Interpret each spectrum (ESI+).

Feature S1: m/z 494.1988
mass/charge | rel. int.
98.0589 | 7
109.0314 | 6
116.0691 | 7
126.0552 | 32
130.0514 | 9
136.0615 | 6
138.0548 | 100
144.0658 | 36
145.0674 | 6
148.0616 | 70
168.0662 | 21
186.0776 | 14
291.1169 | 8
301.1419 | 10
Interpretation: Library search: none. No formula scored well. By mass alone: 168.0662 C8H10NO3+, 148.0616 C6H6N5+, 144.0658 C6H10NO3+, 138.0548 C7H8NO2+, 136.0615 C5H6N5+, 126.0552 C6H8NO2+. tR 2.3 min.

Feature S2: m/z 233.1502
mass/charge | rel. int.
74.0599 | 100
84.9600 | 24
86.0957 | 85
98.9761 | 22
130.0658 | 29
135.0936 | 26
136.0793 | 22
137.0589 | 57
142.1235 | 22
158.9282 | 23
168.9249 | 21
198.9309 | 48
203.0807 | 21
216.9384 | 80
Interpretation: Tentative composition C10H21N2O4+. Some main peaks are unassigned, so the spectrum may be mixed. tR 1.6 min.

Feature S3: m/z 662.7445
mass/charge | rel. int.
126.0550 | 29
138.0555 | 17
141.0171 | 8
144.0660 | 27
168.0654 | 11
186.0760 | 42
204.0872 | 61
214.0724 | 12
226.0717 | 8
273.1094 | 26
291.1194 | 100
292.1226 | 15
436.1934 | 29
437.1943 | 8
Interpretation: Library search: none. No formula scored well. By mass alone: 168.0654 C8H10NO3+, 144.0660 C6H10NO3+, 138.0555 C7H8NO2+, 126.0550 C6H8NO2+. tR 2.5 min.

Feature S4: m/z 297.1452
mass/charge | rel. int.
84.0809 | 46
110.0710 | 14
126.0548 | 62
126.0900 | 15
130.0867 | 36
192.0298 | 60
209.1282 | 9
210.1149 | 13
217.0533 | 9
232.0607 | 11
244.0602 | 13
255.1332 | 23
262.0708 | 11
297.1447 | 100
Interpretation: Ion C14H21N2O5+, likely [M+H]+ of C14H20N2O5; structure open. Likely class: Carboxylic acids and derivatives. A better scan would help confirm this. Estimated probability 0.92. tR 2.5 min.
Possible structures for C14H20N2O5 [M+H]+ (probability): CC(=O)NC(CCCCn1cc(O)c(=O)cc1C)C(=O)O (in silico) 0.07 | CC(=O)NC(CCCCn1ccc(=O)c(O)c1C)C(=O)O (in silico) 0.05 | CC(=O)NC(CCCCNCC(=O)c1ccco1)C(=O)O (in silico) 0.04 | not listed 0.84
Assigned peaks: 84.0809 = C5H10N+ | 126.0548 = C6H8NO2+ | 130.0867 = C6H12NO2+ | 209.1282 = C11H17N2O2+ (loss of C3H4O3) | 255.1332 = C12H19N2O4+ (loss of C2H2O) | 297.1447 = C14H21N2O5+ precursor

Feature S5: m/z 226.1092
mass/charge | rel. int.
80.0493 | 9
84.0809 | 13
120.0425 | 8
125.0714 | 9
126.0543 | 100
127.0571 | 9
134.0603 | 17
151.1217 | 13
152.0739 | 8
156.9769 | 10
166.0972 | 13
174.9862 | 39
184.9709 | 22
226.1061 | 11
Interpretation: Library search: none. No formula scored well. By mass alone: 84.0809 C5H10N+, 80.0493 C5H6N+. tR 2.5 min.

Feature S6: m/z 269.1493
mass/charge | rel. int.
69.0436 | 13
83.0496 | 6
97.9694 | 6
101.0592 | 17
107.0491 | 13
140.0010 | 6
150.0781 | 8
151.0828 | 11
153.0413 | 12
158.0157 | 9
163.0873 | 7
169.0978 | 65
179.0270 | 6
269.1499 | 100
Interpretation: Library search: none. Ranked ion formulas (unconfirmed): C13H21N2O4+, score 0.15. By mass alone: 169.0978 C8H13N2O2+, 107.0491 C7H7O+, 83.0496 C5H7O+. tR 2.2 min.

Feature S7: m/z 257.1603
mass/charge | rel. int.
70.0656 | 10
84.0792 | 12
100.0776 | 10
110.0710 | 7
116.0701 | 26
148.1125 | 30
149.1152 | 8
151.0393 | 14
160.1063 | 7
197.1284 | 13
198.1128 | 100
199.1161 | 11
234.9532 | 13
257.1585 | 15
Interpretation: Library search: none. No formula scored well. By mass alone: 116.0701 C5H10NO2+, 110.0710 C5H8N3+, 70.0656 C4H8N+. tR 2.5 min.

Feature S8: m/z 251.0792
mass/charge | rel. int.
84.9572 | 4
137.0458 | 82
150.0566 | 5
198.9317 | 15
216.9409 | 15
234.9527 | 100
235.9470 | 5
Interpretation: Tentative composition C10H11N4O4+. Some main peaks are unassigned, so the spectrum may be mixed. tR 1.9 min.

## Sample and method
Organism: Mus musculus
Mass spectrometer: maXis
Study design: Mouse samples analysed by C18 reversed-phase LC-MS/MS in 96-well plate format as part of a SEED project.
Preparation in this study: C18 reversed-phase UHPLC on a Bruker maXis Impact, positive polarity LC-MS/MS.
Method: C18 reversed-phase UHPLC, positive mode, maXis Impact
Title: SEED - select analysis files
MassIVE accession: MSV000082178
